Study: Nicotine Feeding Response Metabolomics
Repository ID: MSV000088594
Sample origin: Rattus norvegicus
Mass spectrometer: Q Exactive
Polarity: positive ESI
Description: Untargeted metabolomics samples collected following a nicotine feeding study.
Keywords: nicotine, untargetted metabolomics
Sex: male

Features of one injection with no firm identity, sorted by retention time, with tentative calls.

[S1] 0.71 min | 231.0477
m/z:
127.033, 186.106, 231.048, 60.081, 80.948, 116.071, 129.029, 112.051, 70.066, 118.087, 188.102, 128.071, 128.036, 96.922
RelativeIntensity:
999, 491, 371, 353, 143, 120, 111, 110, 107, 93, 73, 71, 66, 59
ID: Fragments with one fitting formula: 112.051 C4H6N3O+.

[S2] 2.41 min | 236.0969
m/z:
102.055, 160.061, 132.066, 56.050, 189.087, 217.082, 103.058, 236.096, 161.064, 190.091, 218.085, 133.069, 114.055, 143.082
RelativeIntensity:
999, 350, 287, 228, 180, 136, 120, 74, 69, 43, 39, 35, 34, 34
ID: [M+H]+ of C8H14N2O6; best candidate, uncertain: Ethylenediaminetriacetic acid, O=C(O)CNCCN(CC(=O)O)CC(=O)O. Likely class: Carboxylic acids and derivatives. What was isolated is the M+1 isotope of that ion. Estimated probability 0.61.

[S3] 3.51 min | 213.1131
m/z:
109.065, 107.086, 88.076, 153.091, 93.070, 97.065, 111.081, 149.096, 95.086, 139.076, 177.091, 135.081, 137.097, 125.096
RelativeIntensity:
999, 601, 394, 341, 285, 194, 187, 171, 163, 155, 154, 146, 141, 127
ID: Losses from the precursor: 2 H2O to 177.091, C2H4O2 to 153.091, CH2O2 + H2O to 149.096. Fragments with one fitting formula: 149.096 C10H13O+, 139.076 C8H11O2+, 137.097 C9H13O+, 135.081 C9H11O+, 125.096 C8H13O+, 111.081 C7H11O+, 109.065 C7H9O+, 107.086 C8H11+, 97.065 C6H9O+, 95.086 C7H11+, 93.070 C7H9+, 88.076 C4H10NO+.

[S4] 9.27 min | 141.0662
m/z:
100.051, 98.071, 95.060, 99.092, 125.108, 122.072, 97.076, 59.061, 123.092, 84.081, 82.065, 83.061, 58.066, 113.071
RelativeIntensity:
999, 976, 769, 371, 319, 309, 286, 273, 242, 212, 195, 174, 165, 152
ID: C6H9N2O2+; most likely C6H8N2O2 as [M+H]+. No structure assigned.

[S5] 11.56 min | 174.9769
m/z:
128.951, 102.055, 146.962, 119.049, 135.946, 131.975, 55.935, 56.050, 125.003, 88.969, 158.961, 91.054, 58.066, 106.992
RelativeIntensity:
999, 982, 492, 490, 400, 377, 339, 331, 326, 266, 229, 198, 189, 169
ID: Likely inorganic or metal-containing ion. Estimated probability 0.80.
